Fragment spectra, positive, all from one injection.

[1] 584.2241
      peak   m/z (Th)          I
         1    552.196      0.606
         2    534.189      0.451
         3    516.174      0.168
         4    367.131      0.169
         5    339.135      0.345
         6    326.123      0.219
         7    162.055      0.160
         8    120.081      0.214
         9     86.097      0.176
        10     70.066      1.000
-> Small ions: 120.081 C8H10N+, 86.097 C5H12N+, 70.066 C4H8N+. CE 27.5.

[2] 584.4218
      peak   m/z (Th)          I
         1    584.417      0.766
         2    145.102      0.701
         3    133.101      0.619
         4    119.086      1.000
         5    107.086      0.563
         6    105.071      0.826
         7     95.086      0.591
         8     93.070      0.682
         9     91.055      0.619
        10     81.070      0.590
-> Small ions: 145.102 C11H13+, 133.101 C10H13+, 119.086 C9H11+, 107.086 C8H11+, 105.071 C8H9+, 95.086 C7H11+, 93.070 C7H9+, 91.055 C7H7+, 81.070 C6H9+. CE 27.5.

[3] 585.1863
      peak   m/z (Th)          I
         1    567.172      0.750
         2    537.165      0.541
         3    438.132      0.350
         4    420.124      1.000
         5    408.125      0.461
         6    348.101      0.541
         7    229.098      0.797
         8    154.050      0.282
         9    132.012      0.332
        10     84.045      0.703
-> Small ions: 154.050 C7H8NO3+, 84.045 C4H6NO+. CE 27.5.

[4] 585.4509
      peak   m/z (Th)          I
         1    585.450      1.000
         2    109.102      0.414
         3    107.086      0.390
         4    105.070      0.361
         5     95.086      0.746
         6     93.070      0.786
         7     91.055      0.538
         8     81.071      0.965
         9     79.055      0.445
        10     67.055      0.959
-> Best ion formula, uncertain: C37H61O5+. CE 27.5.
Peak assignments: 67.055: C5H7+ | 79.055: C6H7+ | 81.071: C6H9+ | 91.055: C7H7+ | 93.070: C7H9+ | 95.086: C7H11+ | 105.070: C8H9+ | 107.086: C8H11+ | 109.102: C8H13+ | 585.450: C37H61O5+ (precursor)

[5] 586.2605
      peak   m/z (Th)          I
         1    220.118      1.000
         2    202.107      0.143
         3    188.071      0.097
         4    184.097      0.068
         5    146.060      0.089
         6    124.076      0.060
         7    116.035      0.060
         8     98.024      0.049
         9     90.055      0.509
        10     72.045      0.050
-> Small ions: 124.076 C7H10NO+, 116.035 C4H6NO3+, 90.055 C3H8NO2+. CE 27.5.

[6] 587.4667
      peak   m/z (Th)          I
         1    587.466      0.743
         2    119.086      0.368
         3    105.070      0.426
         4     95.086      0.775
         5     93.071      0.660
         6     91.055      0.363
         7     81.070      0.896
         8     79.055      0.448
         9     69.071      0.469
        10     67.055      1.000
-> Best ion formula, uncertain: C37H63O5+. CE 27.5.
Peak assignments: 67.055: C5H7+ | 69.071: C5H9+ | 79.055: C6H7+ | 81.070: C6H9+ | 91.055: C7H7+ | 93.071: C7H9+ | 95.086: C7H11+ | 105.070: C8H9+ | 119.086: C9H11+ | 587.466: C37H63O5+ (precursor)

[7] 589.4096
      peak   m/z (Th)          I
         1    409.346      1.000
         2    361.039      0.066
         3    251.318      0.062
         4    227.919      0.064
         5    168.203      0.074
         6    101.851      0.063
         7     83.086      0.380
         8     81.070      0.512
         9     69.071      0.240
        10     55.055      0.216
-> [M+H]+ of C35H56O7; a weak lead is CCC(C=CC(C)C1CCC2C3C(=O)C=C4CC(OC5OC(CO)C(O)C(O)C5O)CCC4(C)C3CCC12C)C(C)C or something close to it. Likely class: Steroids and steroid derivatives. CE 27.5.
Structure candidates for C35H56O7 [M+H]+, most likely first: CCC(C=CC(C)C1CCC2C3C(=O)C=C4CC(OC5OC(CO)C(O)C(O)C5O)CCC4(C)C3CCC12C)C(C)C: 40% | COC12CC=C3C(=CCC4(C)C3CCC4C(C)C=CC(C)C(C)C)C1(C)CCC(OC1OC(CO)C(O)C(O)C1O)C2: 5% | not listed: 55%
Peak assignments: 55.055: C4H7+ | 69.071: C5H9+ | 81.070: C6H9+ | 83.086: C6H11+ | 409.346: C29H45O+

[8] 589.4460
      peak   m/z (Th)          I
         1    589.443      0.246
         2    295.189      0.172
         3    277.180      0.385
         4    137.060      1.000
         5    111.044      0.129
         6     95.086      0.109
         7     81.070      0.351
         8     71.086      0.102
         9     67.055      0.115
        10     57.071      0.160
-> Best ion formula, uncertain: C36H61O6+. CE 27.5.
Peak assignments: 57.071: C4H9+ | 67.055: C5H7+ | 71.086: C5H11+ | 81.070: C6H9+ | 95.086: C7H11+ | 111.044: C6H7O2+ | 137.060: C8H9O2+ | 277.180: C17H25O3+ | 589.443: C36H61O6+ (precursor)

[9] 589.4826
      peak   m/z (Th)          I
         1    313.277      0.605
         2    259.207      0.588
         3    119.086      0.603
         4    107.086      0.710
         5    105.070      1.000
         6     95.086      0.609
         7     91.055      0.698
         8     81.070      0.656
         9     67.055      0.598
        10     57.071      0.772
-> Best ion formula, uncertain: C37H65O5+. CE 27.5.
Structure candidates for C37H64O5 [M+H]+, most likely first: CCCCCCCCCCC1OC1CCC1OC1CCC1OC1CCCCCCCCCCCCC1=CC(C)OC1=O: 10% | not listed: 90%
Peak assignments: 57.071: C4H9+ | 67.055: C5H7+ | 81.070: C6H9+ | 91.055: C7H7+ | 95.086: C7H11+ | 105.070: C8H9+ | 107.086: C8H11+ | 119.086: C9H11+ | 259.207: C18H27O+

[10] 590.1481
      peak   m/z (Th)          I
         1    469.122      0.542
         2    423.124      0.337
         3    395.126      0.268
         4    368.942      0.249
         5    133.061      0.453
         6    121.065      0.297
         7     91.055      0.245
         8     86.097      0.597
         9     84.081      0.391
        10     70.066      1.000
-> Small ions: 121.065 C8H9O+, 91.055 C7H7+, 86.097 C5H12N+, 84.081 C5H10N+. CE 27.5.

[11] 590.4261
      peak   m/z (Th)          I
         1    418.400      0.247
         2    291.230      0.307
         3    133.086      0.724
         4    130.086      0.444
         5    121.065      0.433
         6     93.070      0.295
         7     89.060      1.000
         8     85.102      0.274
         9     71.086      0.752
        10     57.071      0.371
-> Best ion formula, uncertain: C31H60NO9+. Likely class: Phenol ethers. CE 27.5.
Peak assignments: 57.071: C4H9+ | 71.086: C5H11+ | 85.102: C6H13+ | 93.070: C7H9+ | 121.065: C8H9O+

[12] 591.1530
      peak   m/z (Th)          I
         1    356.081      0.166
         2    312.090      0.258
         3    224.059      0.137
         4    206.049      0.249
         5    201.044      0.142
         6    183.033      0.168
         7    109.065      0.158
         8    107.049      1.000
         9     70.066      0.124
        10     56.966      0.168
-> Small ions: 109.065 C7H9O+, 107.049 C7H7O+. CE 27.5.

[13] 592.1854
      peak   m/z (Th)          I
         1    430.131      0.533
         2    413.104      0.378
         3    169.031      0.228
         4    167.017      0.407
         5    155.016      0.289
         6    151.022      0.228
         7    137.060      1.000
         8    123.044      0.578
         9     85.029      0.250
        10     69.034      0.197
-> Small ions: 123.044 C7H7O2+, 85.029 C4H5O2+. CE 27.5.

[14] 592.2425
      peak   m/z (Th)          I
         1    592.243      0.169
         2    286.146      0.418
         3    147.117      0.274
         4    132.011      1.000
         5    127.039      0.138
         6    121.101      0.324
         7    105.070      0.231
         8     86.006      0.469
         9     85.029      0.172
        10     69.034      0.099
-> Small ions: 147.117 C11H15+, 127.039 C6H7O3+, 121.101 C9H13+, 105.070 C8H9+, 85.029 C4H5O2+, 69.034 C4H5O+. CE 27.5.

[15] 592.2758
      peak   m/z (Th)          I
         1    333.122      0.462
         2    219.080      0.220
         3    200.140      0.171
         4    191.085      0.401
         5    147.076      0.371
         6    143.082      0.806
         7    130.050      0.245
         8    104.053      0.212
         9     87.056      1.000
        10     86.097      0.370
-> Best ion formula, uncertain: C23H42N7O9S+. CE 27.5.
Peak assignments: 86.097: C5H12N+ | 87.056: C3H7N2O+ | 104.053: C4H10NS+ | 130.050: C5H8NO3+ | 143.082: C6H11N2O2+ | 147.076: C5H11N2O3+ | 191.085: C7H15N2O2S+ | 200.140: C9H18N3O2+ | 333.122: C11H25O9S+

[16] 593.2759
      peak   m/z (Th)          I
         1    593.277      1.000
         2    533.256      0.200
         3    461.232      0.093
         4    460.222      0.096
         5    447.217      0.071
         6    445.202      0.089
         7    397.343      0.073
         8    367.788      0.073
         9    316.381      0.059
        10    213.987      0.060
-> Best ion formula, uncertain: C35H37N4O5+. Likely class: Tetrapyrroles and derivatives. CE 27.5.
Peak assignments: 447.217: C28H31O5+ | 461.232: C27H31N3O4+• | 533.256: C33H33N4O3+ loss of C2H4O2 | 593.277: C35H37N4O5+ (precursor)

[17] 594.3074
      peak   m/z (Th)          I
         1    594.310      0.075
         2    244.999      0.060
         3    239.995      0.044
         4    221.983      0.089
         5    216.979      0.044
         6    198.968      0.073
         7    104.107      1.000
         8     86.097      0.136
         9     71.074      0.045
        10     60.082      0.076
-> Small ions: 104.107 C5H14NO+, 86.097 C5H12N+. CE 27.5.

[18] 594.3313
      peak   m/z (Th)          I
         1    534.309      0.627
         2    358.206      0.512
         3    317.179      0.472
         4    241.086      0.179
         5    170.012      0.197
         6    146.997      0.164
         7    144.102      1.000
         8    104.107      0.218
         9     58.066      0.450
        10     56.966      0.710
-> Small ions: 144.102 C7H14NO2+, 104.107 C5H14NO+. CE 27.5.

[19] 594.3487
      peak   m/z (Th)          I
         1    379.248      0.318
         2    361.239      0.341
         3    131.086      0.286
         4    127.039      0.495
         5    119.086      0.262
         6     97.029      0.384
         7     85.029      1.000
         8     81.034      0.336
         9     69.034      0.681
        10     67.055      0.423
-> Best ion formula, uncertain: C28H52NO12+. CE 27.5.
Peak assignments: 67.055: C5H7+ | 69.034: C4H5O+ | 81.034: C5H5O+ | 85.029: C4H5O2+ | 97.029: C5H5O2+ | 119.086: C9H11+ | 127.039: C6H7O3+ | 131.086: C10H11+

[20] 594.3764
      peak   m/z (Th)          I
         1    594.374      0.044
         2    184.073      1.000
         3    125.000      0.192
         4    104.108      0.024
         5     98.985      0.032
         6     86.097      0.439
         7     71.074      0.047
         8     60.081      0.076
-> Probably PC 21:1;O, C29H57NO9P, as [M]+. CE 27.5.
Peak assignments: 60.081: C3H10N+ | 86.097: C5H12N+ | 125.000: C2H6O4P+ | 184.073: C5H15NO4P+ | 594.374: C29H57NO9P+ (precursor)

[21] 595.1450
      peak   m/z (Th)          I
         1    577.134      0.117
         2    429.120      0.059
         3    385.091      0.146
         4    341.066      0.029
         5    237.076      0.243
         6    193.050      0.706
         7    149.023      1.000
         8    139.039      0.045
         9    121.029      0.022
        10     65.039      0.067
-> Tentatively O=C(O)c1ccc(C(=O)OCCOC(=O)c2ccc(C(=O)OCCOC(=O)c3ccc(C(=O)OCCO)cc3)cc2)cc1 (C30H26O13, [M+H]+). CE 27.5.
Structure candidates for C30H26O13 [M+H]+, most likely first: O=C(O)c1ccc(C(=O)OCCOC(=O)c2ccc(C(=O)OCCOC(=O)c3ccc(C(=O)OCCO)cc3)cc2)cc1: 57% | not listed: 43%
Peak assignments: 65.039: C5H5+ | 139.039: C7H7O3+ | 149.023: C8H5O3+ | 193.050: C10H9O4+ | 237.076: C12H13O5+ | 429.120: C22H21O9+

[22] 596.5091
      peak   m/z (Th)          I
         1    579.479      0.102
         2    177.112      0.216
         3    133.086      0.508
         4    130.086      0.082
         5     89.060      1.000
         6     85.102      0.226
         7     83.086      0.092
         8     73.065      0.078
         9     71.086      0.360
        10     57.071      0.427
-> [M+NH4]+ of C32H66O8; a weak lead is CCCCCCCCCCCCCCCCCCOCCOCCOCCOCCOCCOCCOCCO or something close to it. Likely class: Organooxygen compounds. CE 27.5.
Structure candidates for C32H66O8 [M+NH4]+, most likely first: CCCCCCCCCCCCCCCCCCOCCOCCOCCOCCOCCOCCOCCO: 50% | not listed: 50%
Peak assignments: 57.071: C4H9+ | 71.086: C5H11+ | 73.065: C4H9O+ | 83.086: C6H11+ | 85.102: C6H13+

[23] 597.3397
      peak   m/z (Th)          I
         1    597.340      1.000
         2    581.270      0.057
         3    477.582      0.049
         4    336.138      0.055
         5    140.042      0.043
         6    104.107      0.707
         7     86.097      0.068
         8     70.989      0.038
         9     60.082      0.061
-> Small ions: 104.107 C5H14NO+, 86.097 C5H12N+. CE 27.5.

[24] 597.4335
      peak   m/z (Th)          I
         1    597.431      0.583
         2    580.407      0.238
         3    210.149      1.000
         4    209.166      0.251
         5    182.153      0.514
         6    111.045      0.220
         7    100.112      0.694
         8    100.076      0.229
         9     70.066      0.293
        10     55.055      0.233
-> Small ions: 111.045 C6H7O2+, 100.112 C6H14N+, 100.076 C5H10NO+, 70.066 C4H8N+. CE 27.5.

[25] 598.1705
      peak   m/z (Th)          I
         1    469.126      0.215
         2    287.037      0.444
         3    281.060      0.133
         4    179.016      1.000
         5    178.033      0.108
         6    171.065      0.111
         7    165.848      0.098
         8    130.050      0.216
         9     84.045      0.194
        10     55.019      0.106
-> Small ions: 171.065 C8H11O4+, 130.050 C5H8NO3+, 84.045 C4H6NO+, 55.019 C3H3O+. CE 27.5.

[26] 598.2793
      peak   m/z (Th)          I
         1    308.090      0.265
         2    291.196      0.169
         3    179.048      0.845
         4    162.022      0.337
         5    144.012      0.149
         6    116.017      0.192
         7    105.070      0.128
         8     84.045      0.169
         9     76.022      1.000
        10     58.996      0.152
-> Best ion formula, uncertain: C28H44N3O9S+. Likely class: Carboxylic acids and derivatives. CE 27.5.
Peak assignments: 58.996: C2H3S+ | 76.022: C2H6NS+ | 84.045: C4H6NO+ | 105.070: C8H9+ | 116.017: C4H6NOS+ | 144.012: C5H6NO2S+ | 162.022: C5H8NO3S+ | 291.196: C18H27O3+ | 308.090: C15H16O7+•

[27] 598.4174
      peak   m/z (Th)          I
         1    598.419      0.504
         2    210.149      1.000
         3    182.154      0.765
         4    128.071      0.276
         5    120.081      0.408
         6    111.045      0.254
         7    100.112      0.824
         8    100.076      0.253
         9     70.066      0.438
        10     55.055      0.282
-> Ion C30H56N5O7+, likely [M+H]+ of C30H55N5O7; structure open. CE 27.5.
Peak assignments: 55.055: C4H7+ | 70.066: C4H8N+ | 100.076: C5H10NO+ | 100.112: C6H14N+ | 111.045: C6H7O2+ | 120.081: C8H10N+ | 128.071: C6H10NO2+ | 182.154: C11H20NO+ | 210.149: C12H20NO2+ | 598.419: C30H56N5O7+ (precursor)

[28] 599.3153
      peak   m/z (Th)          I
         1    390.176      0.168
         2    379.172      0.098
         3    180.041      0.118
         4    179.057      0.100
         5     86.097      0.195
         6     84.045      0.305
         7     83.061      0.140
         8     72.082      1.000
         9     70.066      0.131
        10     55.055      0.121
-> Small ions: 86.097 C5H12N+, 84.045 C4H6NO+, 83.061 C4H7N2+. CE 27.5.

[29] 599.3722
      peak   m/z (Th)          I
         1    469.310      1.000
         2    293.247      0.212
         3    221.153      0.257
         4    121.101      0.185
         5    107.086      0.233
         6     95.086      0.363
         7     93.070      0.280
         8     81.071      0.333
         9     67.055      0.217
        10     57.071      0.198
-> Small ions: 121.101 C9H13+, 107.086 C8H11+, 95.086 C7H11+, 93.070 C7H9+, 81.071 C6H9+, 67.055 C5H7+. CE 27.5.

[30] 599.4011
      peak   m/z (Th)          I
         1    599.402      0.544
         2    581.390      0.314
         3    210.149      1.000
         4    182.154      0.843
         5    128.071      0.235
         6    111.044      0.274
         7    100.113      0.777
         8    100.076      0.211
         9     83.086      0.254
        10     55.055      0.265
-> Small ions: 128.071 C6H10NO2+, 111.044 C6H7O2+, 100.113 C6H14N+, 100.076 C5H10NO+, 83.086 C6H11+. CE 27.5.

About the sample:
Source given for the study: Marchantia polymorpha
Acquired on: Q Exactive
Dataset: Reference metabolome of Marchantia polymorpha, several tissues, redundant spectra removed
